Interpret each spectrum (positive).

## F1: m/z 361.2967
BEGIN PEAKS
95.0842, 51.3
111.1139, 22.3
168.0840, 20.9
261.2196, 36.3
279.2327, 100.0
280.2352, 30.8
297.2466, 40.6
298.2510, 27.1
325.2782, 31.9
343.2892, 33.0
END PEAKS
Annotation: Tentative composition C20H41O5+. Much of the strong signal is not assigned to this ion. Eluted at 6.3 min.

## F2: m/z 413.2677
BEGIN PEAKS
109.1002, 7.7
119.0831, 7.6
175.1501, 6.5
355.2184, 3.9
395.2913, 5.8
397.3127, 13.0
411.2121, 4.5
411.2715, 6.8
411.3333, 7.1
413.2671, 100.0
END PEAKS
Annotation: Tentative composition C24H38NaO4+. This scan alone may not settle the call. Eluted at 6.4 min.

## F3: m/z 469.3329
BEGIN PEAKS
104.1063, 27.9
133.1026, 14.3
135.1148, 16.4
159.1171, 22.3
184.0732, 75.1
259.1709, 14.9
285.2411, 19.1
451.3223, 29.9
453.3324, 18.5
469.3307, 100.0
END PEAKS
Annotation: Precursor loses H2O to 451.3223. Small ions: 159.1171 C12H15+, 104.1063 C5H14NO+. Commonly read as 104.1063 (choline), though other structures fit. No confident formula. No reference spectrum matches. Eluted at 6.7 min.

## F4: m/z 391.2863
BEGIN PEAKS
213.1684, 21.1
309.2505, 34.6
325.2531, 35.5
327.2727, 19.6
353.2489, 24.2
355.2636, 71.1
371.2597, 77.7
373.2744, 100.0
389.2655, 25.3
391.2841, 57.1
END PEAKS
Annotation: Precursor loses H2O to 373.2744, 2 H2O to 355.2636. Likely 12-Ketolithocholic acid, CC(CCC(=O)O)C1CCC2C3CCC4CC(O)CCC4(C)C3CC(=O)C12C or a close isomer (C24H38O4, [M+H]+). Eluted at 6.4 min.

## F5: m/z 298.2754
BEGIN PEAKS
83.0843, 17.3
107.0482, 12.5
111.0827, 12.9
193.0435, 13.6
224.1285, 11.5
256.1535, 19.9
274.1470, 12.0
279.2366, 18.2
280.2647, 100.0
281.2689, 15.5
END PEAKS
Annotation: Precursor loses H2O to 280.2647. Composition C18H36NO2+; not identified further. Eluted at 6.6 min.

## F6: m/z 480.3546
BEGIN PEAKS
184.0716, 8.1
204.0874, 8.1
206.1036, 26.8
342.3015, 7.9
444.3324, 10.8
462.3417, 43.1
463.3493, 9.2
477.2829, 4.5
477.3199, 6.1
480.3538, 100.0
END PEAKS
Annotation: Precursor loses H2O to 462.3417, 2 H2O to 444.3324. Tentative composition C24H50NO8+. Eluted at 6.4 min.

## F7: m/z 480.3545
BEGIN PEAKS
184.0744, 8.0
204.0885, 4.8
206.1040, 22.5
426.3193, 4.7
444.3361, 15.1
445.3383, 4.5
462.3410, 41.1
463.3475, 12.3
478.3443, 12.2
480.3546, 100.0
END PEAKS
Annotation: Precursor loses H2O to 462.3410, 3 H2O to 426.3193. Tentative composition C24H50NO8+. Eluted at 6.4 min.

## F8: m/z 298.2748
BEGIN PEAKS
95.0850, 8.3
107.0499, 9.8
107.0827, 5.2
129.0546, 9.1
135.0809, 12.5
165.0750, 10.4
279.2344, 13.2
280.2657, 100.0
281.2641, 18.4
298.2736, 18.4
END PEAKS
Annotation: Composition C18H36NO2+; not identified further. Eluted at 6.5 min.

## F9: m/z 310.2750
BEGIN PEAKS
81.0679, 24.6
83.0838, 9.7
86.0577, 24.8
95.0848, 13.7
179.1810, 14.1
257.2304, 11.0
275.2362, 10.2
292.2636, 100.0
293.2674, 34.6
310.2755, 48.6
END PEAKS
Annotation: Precursor loses H2O to 292.2636, H2O + NH3 to 275.2362. Composition C19H36NO2+; not identified further. This scan alone may not settle the call. Eluted at 6.6 min.

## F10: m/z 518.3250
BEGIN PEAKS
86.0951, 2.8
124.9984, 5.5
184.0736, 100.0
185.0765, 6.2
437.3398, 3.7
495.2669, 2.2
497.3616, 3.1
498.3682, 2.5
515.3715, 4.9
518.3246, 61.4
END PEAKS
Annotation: A weak lead: LPC 18:3, C26H48NO7P, [M+H]+. This scan alone may not settle the call. Eluted at 6.7 min.

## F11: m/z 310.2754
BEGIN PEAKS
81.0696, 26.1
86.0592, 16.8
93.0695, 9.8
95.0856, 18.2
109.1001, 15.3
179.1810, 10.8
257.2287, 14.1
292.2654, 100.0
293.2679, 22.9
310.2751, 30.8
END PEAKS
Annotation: Composition C19H36NO2+; not identified further. This scan alone may not settle the call. Eluted at 6.6 min.

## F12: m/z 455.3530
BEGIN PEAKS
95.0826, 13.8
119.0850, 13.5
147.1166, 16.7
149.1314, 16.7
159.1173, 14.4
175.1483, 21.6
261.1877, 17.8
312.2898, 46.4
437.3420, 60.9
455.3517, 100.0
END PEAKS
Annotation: Precursor loses H2O to 437.3420. Ion C30H47O3+, likely [M+H]+ of C30H46O3; structure open. Eluted at 6.6 min.

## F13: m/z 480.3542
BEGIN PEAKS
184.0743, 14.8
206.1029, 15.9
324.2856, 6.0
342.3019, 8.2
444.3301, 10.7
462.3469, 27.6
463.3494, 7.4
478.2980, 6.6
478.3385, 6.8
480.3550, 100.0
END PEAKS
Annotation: Precursor loses 2 H2O to 444.3301. No confident formula. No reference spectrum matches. Eluted at 6.4 min.

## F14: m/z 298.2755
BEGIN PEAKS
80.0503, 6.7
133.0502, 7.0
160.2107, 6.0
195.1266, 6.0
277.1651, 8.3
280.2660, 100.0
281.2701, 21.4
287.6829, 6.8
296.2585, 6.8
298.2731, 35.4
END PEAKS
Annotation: Composition C18H36NO2+; not identified further. Eluted at 6.4 min.

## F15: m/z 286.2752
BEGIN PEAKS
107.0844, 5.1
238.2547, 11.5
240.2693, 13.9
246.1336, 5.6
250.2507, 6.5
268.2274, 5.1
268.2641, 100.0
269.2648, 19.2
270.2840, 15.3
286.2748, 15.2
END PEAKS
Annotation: Precursor loses H2O to 268.2641, CH2O2 to 240.2693. Ion C17H36NO2+, likely [M+H]+ of C17H35NO2; structure open. Eluted at 6.6 min.

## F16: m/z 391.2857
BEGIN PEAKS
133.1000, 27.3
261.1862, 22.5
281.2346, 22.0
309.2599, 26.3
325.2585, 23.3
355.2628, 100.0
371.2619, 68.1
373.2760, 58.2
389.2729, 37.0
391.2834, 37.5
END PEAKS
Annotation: Precursor loses 2 H2O to 355.2628. Composition C24H39O4+; not identified further. Eluted at 6.4 min.

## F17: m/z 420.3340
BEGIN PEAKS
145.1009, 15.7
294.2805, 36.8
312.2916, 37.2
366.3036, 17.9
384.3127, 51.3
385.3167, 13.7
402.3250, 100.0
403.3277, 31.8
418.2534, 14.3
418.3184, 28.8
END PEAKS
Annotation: Precursor loses 2 H2O to 384.3127. Small ions: 145.1009 C11H13+. No confident formula. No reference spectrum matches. Eluted at 6.4 min.

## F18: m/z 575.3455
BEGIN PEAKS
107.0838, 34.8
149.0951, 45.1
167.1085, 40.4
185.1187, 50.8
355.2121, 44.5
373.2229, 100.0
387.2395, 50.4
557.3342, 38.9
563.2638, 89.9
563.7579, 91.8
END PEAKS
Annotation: Precursor loses H2O to 557.3342. No confident formula. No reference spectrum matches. Eluted at 6.3 min.

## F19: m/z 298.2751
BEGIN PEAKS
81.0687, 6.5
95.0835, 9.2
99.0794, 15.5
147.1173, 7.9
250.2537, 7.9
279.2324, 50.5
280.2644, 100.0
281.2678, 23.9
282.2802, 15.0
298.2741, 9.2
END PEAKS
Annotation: Precursor loses H2O to 280.2644. Ion C18H36NO2+, likely [M+H]+ of C18H35NO2; structure open. Eluted at 6.6 min.

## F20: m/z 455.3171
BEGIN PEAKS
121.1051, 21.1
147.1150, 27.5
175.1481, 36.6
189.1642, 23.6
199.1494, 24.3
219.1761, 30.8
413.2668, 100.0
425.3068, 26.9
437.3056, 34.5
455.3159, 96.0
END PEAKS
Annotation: Precursor loses H2O to 437.3056, C3H6 to 413.2668. Tentative composition C29H43O4+. Eluted at 6.3 min.

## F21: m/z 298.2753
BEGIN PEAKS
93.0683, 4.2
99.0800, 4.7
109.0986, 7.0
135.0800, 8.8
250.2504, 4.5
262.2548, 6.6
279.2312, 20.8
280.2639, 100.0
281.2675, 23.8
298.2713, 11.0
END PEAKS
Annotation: Precursor loses H2O to 280.2639. Ion C18H36NO2+, likely [M+H]+ of C18H35NO2; structure open. Eluted at 6.5 min.

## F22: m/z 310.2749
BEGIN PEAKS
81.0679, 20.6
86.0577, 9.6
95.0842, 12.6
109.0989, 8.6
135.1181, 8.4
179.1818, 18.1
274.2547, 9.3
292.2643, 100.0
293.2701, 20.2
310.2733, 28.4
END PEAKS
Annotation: Precursor loses H2O to 292.2643. Composition C19H36NO2+; not identified further. This scan alone may not settle the call. Eluted at 6.6 min.

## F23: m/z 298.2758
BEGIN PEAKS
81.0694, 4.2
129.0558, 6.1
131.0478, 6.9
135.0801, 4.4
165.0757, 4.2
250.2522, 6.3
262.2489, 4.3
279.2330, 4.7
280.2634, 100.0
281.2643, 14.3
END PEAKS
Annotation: Precursor loses H2O to 280.2634. Composition C18H36NO2+; not identified further. This scan alone may not settle the call. Eluted at 6.5 min.

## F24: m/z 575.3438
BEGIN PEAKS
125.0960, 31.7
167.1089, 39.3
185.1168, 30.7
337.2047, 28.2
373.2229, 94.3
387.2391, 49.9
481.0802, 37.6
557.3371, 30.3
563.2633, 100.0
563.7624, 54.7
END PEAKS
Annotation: No confident formula. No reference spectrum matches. Eluted at 6.3 min.

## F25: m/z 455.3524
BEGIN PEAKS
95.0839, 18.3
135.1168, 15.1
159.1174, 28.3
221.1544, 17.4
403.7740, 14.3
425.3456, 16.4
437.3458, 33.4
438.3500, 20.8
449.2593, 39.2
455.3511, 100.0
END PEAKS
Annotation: Composition C30H47O3+; not identified further. Eluted at 6.7 min.

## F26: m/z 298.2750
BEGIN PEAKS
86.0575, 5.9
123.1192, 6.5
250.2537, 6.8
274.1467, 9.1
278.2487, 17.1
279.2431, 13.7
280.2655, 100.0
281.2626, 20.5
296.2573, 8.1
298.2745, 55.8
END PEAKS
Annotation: Composition C18H36NO2+; not identified further. Eluted at 6.4 min.

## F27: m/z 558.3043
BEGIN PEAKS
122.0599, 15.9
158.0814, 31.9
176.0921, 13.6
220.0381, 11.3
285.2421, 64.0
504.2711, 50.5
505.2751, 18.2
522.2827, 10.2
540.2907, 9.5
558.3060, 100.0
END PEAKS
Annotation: Precursor loses H2O to 540.2907, 2 H2O to 522.2827, 3 H2O to 504.2711. Small ions: 158.0814 C7H12NO3+. No confident formula. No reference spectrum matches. Eluted at 6.6 min.

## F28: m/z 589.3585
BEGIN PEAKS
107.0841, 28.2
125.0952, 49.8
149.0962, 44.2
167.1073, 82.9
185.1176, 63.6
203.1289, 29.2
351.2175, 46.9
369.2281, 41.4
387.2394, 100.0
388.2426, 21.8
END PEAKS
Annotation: Small ions: 167.1073 C10H15O2+, 149.0962 C10H13O+. No confident formula. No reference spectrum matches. Eluted at 6.8 min.

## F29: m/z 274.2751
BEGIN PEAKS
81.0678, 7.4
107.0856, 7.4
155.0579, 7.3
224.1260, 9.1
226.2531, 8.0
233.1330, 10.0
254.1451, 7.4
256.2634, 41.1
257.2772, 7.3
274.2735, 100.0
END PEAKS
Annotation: Precursor loses H2O to 256.2634. Composition C16H36NO2+; not identified further. Eluted at 6.3 min.

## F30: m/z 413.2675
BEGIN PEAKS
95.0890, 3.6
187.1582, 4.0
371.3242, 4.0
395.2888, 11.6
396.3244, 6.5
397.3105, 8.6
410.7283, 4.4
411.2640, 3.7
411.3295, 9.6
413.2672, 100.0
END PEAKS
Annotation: Tentative composition C24H38NaO4+. This scan alone may not settle the call. Eluted at 6.4 min.

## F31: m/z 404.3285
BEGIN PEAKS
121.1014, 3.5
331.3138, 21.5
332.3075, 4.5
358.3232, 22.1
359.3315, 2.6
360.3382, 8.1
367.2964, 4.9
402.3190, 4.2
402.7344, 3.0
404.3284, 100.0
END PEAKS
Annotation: Precursor loses CO2 to 360.3382, CH2O2 to 358.3232. Ion C24H42N3O2+, likely [M+H]+ of C24H41N3O2; structure open. Class: Carboxylic acids and derivatives. This scan alone may not settle the call. Eluted at 6.5 min.
Structure candidates for C24H41N3O2 [M+H]+, most likely first: CCCCCCCCC=CCCCCCCCC1NC(C(=O)O)Cc2[nH]cnc21 (in silico): 0.18; not listed: 0.82

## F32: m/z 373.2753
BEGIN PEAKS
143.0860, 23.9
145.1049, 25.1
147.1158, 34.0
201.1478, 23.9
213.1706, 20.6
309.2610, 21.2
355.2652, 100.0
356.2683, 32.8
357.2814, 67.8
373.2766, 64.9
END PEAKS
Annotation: Small ions: 147.1158 C11H15+, 143.0860 C11H11+. No confident formula. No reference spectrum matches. Eluted at 6.3 min.

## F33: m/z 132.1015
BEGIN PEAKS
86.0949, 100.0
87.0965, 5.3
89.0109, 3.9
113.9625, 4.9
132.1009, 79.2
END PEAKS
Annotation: Precursor loses CH2O2 to 86.0949. Tentative composition C6H14NO2+. This scan alone may not settle the call. Eluted at 6.5 min.

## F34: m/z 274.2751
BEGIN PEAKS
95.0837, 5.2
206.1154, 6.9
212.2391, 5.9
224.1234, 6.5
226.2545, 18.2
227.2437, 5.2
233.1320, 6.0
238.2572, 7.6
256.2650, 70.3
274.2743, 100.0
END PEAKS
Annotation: Composition C16H36NO2+; not identified further. Eluted at 6.3 min.

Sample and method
Sample origin: Mus musculus
MS platform: maXis
Preparation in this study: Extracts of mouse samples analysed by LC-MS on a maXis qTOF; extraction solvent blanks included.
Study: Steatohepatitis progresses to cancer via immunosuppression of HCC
